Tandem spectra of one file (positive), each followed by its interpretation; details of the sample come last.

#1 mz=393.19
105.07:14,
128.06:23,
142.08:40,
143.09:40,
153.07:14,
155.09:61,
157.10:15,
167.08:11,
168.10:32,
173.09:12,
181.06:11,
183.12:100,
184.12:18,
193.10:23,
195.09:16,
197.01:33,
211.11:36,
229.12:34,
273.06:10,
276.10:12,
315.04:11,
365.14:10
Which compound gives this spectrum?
Assigned ions: 211.11 C15H15O+, 183.12 C14H15+, 155.09 C12H11+, 143.09 C11H11+. Ion formula probably C21H29O7+. Likely class: Prenol lipids. Eluted at 2.7 min.

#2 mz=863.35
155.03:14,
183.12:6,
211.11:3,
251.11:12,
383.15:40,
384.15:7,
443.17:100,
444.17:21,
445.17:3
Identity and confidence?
Ion formula probably C44H56NaO16+. This ion alone may not settle the call. Eluted at 2.8 min.

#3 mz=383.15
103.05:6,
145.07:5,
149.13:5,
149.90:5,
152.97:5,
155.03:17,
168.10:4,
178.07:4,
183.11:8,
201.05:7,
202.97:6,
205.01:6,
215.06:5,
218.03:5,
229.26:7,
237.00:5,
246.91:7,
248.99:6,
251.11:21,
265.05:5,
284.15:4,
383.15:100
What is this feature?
The ion is C20H24NaO6+. This ion alone may not settle the call. Eluted at 3.1 min.

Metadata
Instrument: Maxis II HD Bruker q-TOF
Run type: standard
Dataset: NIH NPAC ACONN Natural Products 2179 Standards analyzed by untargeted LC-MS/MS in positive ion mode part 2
